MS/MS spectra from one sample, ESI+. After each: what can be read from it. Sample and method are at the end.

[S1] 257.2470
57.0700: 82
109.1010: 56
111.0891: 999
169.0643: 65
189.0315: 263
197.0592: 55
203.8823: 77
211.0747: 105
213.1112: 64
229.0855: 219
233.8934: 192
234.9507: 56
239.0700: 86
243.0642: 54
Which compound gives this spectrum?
Tentative composition C16H33O2+. Much of the strong signal is not assigned to this ion. RT 14 s.

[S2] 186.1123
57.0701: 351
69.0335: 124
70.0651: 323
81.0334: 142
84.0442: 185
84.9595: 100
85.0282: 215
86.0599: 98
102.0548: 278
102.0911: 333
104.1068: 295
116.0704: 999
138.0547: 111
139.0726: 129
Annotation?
Tentative composition C9H16NO3+. This scan alone may not settle the call. RT 16 s.
Peak assignments: 57.0701 = C4H9+ | 69.0335 = C4H5O+ | 70.0651 = C4H8N+ | 81.0334 = C5H5O+ | 84.0442 = C4H6NO+ | 85.0282 = C4H5O2+ | 86.0599 = C4H8NO+ | 102.0548 = C4H8NO2+ | 102.0911 = C5H12NO+ | 104.1068 = C5H14NO+ | 116.0704 = C5H10NO2+ | 138.0547 = C7H8NO2+

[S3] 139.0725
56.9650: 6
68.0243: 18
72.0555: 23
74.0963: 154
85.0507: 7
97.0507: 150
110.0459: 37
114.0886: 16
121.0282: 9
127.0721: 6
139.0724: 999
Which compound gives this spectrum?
Likely formula C4H6N6 ([M+H]+, ion C4H7N6+). RT 16 s.
Possible structures for C4H6N6 [M+H]+ (probability): 0.41 6-(methylideneamino)-1,3,5-triazine-2,4-diamine, C=Nc1nc(N)nc(N)n1 | 0.12 5,6-diiminopyrimidine-2,4-diamine, N=C1N=C(N)N=C(N)C1=N | 0.47 not listed

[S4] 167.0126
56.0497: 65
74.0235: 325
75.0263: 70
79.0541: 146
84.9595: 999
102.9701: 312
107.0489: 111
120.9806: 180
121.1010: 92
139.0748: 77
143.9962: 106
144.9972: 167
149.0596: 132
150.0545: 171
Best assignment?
Likely inorganic or metal-containing ion. This scan alone may not settle the call. RT 18 s.

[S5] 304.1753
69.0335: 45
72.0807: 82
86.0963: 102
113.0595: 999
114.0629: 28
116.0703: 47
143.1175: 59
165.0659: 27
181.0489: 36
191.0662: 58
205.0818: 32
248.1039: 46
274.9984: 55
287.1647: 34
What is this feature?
[M+NH4]+ of C14H22O6; best candidate, uncertain: C=C(C)C(=O)OCCOCCOCCOC(=O)C(=C)C. RT 22 s.
Peak assignments: 69.0335 = C4H5O+ | 113.0595 = C6H9O2+
Possible structures for C14H22O6 [M+NH4]+ (probability): 0.58 C=C(C)C(=O)OCCOCCOCCOC(=O)C(=C)C | 0.42 not listed

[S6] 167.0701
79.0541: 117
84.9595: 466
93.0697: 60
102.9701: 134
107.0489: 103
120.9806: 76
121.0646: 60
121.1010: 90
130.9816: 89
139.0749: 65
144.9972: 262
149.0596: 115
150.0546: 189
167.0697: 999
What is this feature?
Likely formula C9H10O3 ([M+H]+, ion C9H11O3+). RT 22 s.

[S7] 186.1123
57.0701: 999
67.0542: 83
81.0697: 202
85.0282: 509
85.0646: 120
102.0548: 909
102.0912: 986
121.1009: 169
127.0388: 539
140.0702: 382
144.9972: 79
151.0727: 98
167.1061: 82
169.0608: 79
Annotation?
Likely formula C9H15NO3 ([M+H]+, ion C9H16NO3+). RT 27 s.
Peak assignments: 57.0701 = C4H9+ | 67.0542 = C5H7+ | 81.0697 = C6H9+ | 85.0282 = C4H5O2+ | 85.0646 = C5H9O+ | 102.0548 = C4H8NO2+ | 102.0912 = C5H12NO+ | 127.0388 = C6H7O3+ | 140.0702 = C7H10NO2+
Possible structures for C9H15NO3 [M+H]+ (probability): 0.07 CC(=O)CC(=O)NC(=O)CC(C)C (in silico) | 0.06 2-methyl-N-(3-oxobutanoyl)butanamide, CCC(C)C(=O)NC(=O)CC(C)=O | 0.04 N-(3-oxobutanoyl)pentanamide, CCCCC(=O)NC(=O)CC(C)=O | 0.83 not listed

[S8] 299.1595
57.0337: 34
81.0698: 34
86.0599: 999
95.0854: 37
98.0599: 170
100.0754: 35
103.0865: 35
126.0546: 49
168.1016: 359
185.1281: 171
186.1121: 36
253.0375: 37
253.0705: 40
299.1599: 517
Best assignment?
Tentative composition C14H23N2O5+. RT 29 s.
Peak assignments: 86.0599 = C4H8NO+ | 98.0599 = C5H8NO+ | 126.0546 = C6H8NO2+ | 168.1016 = C9H14NO2+ | 185.1281 = C9H17N2O2+ | 299.1599 = C14H23N2O5+ (precursor)

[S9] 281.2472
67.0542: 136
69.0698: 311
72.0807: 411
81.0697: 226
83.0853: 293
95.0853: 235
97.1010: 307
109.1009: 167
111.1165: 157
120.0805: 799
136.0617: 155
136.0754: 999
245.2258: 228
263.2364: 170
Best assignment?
Neutral losses: H2O to 263.2364, 2 H2O to 245.2258. Small ions: 111.1165 C8H15+, 109.1009 C8H13+, 97.1010 C7H13+, 95.0853 C7H11+, 83.0853 C6H11+, 81.0697 C6H9+, 72.0807 C4H10N+, 69.0698 C5H9+, 67.0542 C5H7+. No formula scored well. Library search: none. RT 31 s.

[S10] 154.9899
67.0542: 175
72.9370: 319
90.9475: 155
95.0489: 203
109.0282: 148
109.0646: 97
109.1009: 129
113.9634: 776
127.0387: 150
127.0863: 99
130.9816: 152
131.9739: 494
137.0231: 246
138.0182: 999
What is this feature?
Probably not a sample metabolite as such: iron adduct ion, FeC4H7N2O+. RT 32 s.

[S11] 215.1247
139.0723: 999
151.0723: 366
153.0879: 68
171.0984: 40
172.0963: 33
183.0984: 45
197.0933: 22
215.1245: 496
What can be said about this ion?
Tentatively 2-N,4-N-bis(methoxymethyl)-1,3,5-triazine-2,4,6-triamine, COCNc1nc(N)nc(NCOC)n1 or a related isomer (C7H14N6O2, [M+H]+). RT 33 s.
Peak assignments: 183.0984 = C6H11N6O+ | 215.1245 = C7H15N6O2+ (precursor)
Possible structures for C7H14N6O2 [M+H]+ (probability): 0.30 2-N,2-N-bis(methoxymethyl)-1,3,5-triazine-2,4,6-triamine, COCN(COC)c1nc(N)nc(N)n1 | 0.30 2-N,4-N-bis(methoxymethyl)-1,3,5-triazine-2,4,6-triamine, COCNc1nc(N)nc(NCOC)n1 | 0.40 not listed

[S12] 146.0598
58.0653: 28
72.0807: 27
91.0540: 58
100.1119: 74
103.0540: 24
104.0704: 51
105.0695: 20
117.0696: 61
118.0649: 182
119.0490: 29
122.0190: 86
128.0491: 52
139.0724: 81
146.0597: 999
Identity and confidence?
The ion is C9H8NO+. RT 36 s.

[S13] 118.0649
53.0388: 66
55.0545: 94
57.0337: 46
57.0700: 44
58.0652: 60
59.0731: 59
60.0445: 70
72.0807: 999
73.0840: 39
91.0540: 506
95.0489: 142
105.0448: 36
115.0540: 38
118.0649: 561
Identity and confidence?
Tentative composition C8H8N+. RT 39 s.

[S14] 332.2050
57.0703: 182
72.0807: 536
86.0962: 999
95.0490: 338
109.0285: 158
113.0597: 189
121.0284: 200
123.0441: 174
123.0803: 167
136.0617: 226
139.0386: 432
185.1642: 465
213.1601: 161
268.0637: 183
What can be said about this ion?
Tentative composition C16H30NO6+. RT 42 s.
Peak assignments: 57.0703 = C4H9+ | 95.0490 = C6H7O+ | 109.0285 = C6H5O2+ | 113.0597 = C6H9O2+ | 121.0284 = C7H5O2+ | 123.0441 = C7H7O2+ | 123.0803 = C8H11O+ | 139.0386 = C7H7O3+

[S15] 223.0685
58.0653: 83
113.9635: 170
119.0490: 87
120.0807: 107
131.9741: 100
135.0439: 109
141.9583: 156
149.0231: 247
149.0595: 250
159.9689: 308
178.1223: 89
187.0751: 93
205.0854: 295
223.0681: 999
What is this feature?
The ion is C8H12N2NaO4+. This ion alone may not settle the call. RT 43 s.

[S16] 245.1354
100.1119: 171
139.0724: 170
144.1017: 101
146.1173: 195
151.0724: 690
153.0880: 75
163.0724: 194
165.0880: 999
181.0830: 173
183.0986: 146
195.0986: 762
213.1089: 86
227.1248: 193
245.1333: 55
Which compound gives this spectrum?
Tentative composition C8H17N6O3+. RT 43 s.
Peak assignments: 163.0724 = C6H7N6+ | 165.0880 = C6H9N6+ | 181.0830 = C6H9N6O+ | 183.0986 = C6H11N6O+ | 195.0986 = C7H11N6O+ | 213.1089 = C7H13N6O2+ | 227.1248 = C8H15N6O2+ | 245.1333 = C8H17N6O3+ (precursor)
Possible structures for C8H16N6O3 [M+H]+ (probability): 0.30 COCNc1nc(NCO)nc(NCOC)n1 | 0.18 COCN(COC)c1nc(N)nc(NCO)n1 | 0.52 not listed

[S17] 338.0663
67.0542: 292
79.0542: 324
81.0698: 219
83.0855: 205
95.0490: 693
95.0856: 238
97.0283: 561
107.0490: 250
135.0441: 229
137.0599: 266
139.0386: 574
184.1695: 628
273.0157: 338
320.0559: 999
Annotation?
Likely formula C12H14Cl2N2O4 ([M+NH4]+, ion C12H18Cl2N3O4+). Class: Benzene and substituted derivatives. This scan alone may not settle the call. RT 45 s.
Peak assignments: 67.0542 = C5H7+ | 79.0542 = C6H7+ | 81.0698 = C6H9+ | 83.0855 = C6H11+ | 95.0490 = C6H7O+ | 95.0856 = C7H11+ | 97.0283 = C5H5O2+ | 107.0490 = C7H7O+ | 135.0441 = C8H7O2+ | 137.0599 = C8H9O2+ | 139.0386 = C7H7O3+ | 320.0559 = C12H16Cl2N3O3+
Possible structures for C12H14Cl2N2O4 [M+NH4]+ (probability): 0.13 NC(=O)c1ccc(C(O)C(CO)NC(=O)C(Cl)Cl)cc1 | 0.09 O=CNc1ccc(C(O)C(CO)NC(=O)C(Cl)Cl)cc1 (in silico) | 0.78 not listed

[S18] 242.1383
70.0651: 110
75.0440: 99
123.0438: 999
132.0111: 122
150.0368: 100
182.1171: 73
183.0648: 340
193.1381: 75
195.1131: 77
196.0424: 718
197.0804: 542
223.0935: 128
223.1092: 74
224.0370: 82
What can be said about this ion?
Likely formula C12H16O4 ([M+NH4]+, ion C12H20NO4+). RT 45 s.
Peak assignments: 75.0440 = C3H7O2+ | 123.0438 = C7H7O2+ | 182.1171 = C10H16NO2+ | 183.0648 = C9H11O4+ | 197.0804 = C10H13O4+

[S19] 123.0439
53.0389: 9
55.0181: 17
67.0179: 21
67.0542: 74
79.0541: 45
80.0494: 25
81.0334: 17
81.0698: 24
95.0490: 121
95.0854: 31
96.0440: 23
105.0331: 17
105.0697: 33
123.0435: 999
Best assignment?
Tentative composition C7H7O2+. RT 46 s.
Peak assignments: 53.0389 = C4H5+ | 55.0181 = C3H3O+ | 67.0179 = C4H3O+ | 67.0542 = C5H7+ | 79.0541 = C6H7+ | 81.0334 = C5H5O+ | 95.0490 = C6H7O+ | 105.0331 = C7H5O+ | 123.0435 = C7H7O2+ (precursor)

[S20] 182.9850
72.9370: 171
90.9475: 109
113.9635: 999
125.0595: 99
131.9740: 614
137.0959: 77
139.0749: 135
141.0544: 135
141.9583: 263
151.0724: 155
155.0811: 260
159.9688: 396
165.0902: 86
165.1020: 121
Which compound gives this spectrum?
Probably not a sample metabolite as such: iron adduct ion, FeC5H7N2O2+. This scan alone may not settle the call. RT 46 s.

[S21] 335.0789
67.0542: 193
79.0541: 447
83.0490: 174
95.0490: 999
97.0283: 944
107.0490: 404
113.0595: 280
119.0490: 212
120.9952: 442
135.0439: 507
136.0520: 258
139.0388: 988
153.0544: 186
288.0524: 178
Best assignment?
Tentative formulas, best first: C13H19O8S+, score 0.56. If right, neutral C13H18O8S, [M+H]+. Assuming C13H19O8S+: peaks explained: 153.0544 C8H9O3+, 139.0388 C7H7O3+, 135.0439 C8H7O2+, 120.9952 C3H5O3S+, 119.0490 C8H7O+, 113.0595 C6H9O2+, 107.0490 C7H7O+, 97.0283 C5H5O2+, 95.0490 C6H7O+, 83.0490 C5H7O+, 79.0541 C6H7+, 67.0542 C5H7+. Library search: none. RT 47 s.

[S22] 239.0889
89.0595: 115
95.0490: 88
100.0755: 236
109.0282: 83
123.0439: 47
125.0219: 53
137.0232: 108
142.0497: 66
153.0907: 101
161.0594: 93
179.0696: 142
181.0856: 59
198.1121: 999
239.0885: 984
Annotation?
Tentative composition C10H16NaO5+. This ion alone may not settle the call. RT 48 s.

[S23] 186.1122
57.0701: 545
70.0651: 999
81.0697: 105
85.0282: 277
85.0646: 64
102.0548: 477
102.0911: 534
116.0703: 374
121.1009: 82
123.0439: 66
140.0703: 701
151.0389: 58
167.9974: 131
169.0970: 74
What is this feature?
Likely formula C9H15NO3 ([M+H]+, ion C9H16NO3+). RT 49 s.
Peak assignments: 57.0701 = C4H9+ | 70.0651 = C4H8N+ | 81.0697 = C6H9+ | 85.0282 = C4H5O2+ | 85.0646 = C5H9O+ | 102.0548 = C4H8NO2+ | 102.0911 = C5H12NO+ | 116.0703 = C5H10NO2+ | 123.0439 = C7H7O2+ | 140.0703 = C7H10NO2+

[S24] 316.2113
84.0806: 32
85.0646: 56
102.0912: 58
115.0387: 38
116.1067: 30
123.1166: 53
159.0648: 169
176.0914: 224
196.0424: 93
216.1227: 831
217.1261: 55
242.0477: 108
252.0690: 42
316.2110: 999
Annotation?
[M+H]+ of C16H29NO5; best candidate, uncertain: COC(=O)CCC(=O)OCCN1C(C)(C)CC(O)CC1(C)C. RT 49 s.
Peak assignments: 85.0646 = C5H9O+ | 102.0912 = C5H12NO+ | 115.0387 = C5H7O3+ | 123.1166 = C9H15+ | 159.0648 = C7H11O4+ | 176.0914 = C7H14NO4+ | 216.1227 = C10H18NO4+ | 316.2110 = C16H30NO5+ (precursor)
Possible structures for C16H29NO5 [M+H]+ (probability): 0.64 COC(=O)CCC(=O)OCCN1C(C)(C)CC(O)CC1(C)C | 0.06 C=C(CC(=O)OC)OOCCN1C(C)(C)CC(O)CC1(C)C | 0.03 COC(=O)CCC(=O)OCCN1C(C)(C)CCC(O)C1(C)C | 0.27 not listed

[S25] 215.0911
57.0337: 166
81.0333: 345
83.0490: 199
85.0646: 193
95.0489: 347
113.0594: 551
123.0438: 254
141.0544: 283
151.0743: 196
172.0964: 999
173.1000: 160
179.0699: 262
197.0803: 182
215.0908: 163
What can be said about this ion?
Neutral losses: H2O to 197.0803, 2 H2O to 179.0699, CH2O2 + H2O to 151.0743, C5H8O4 to 83.0490. Small ions: 141.0544 C7H9O3+, 123.0438 C7H7O2+, 113.0594 C6H9O2+, 95.0489 C6H7O+, 85.0646 C5H9O+, 83.0490 C5H7O+, 81.0333 C5H5O+, 57.0337 C3H5O+. No formula scored well. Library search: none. RT 52 s.

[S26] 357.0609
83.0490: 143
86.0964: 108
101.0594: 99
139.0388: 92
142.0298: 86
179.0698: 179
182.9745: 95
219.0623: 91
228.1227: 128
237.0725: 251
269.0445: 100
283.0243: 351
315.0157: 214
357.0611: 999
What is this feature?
Small ions: 139.0388 C7H7O3+, 101.0594 C5H9O2+, 86.0964 C5H12N+, 83.0490 C5H7O+. No formula scored well. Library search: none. RT 53 s.

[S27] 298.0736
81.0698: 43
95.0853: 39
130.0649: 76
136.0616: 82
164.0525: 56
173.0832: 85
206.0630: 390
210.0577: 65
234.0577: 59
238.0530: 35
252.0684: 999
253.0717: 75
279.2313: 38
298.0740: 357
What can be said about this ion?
Likely formula C13H15NO5S ([M+H]+, ion C13H16NO5S+). RT 54 s.
Peak assignments: 81.0698 = C6H9+ | 130.0649 = C9H8N+ | 164.0525 = C9H10NS+ | 206.0630 = C11H12NOS+ | 210.0577 = C10H12NO2S+ | 234.0577 = C12H12NO2S+ | 252.0684 = C12H14NO3S+ | 298.0740 = C13H16NO5S+ (precursor)

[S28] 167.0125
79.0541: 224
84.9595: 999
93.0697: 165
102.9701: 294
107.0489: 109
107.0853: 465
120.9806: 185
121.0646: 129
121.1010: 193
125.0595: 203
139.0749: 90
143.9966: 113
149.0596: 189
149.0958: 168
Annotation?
Likely inorganic or metal-containing ion. This scan alone may not settle the call. RT 55 s.

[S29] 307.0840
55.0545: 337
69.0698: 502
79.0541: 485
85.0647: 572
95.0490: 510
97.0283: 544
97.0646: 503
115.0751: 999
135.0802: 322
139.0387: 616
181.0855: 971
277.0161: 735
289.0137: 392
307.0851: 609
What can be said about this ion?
Small ions: 139.0387 C7H7O3+, 135.0802 C9H11O+, 115.0751 C6H11O2+, 97.0646 C6H9O+, 97.0283 C5H5O2+, 95.0490 C6H7O+, 85.0647 C5H9O+, 79.0541 C6H7+, 69.0698 C5H9+, 55.0545 C4H7+. No formula scored well. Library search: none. RT 55 s.

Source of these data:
Organism or sample type: Alternaria
Mass spectrometer: Q Exactive
Time: 3 weeks
Method: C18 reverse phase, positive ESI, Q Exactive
Extract: ethyl acetate
Material: fungal culture extract
Data set: Chemical and Genetic Fungal Diversity
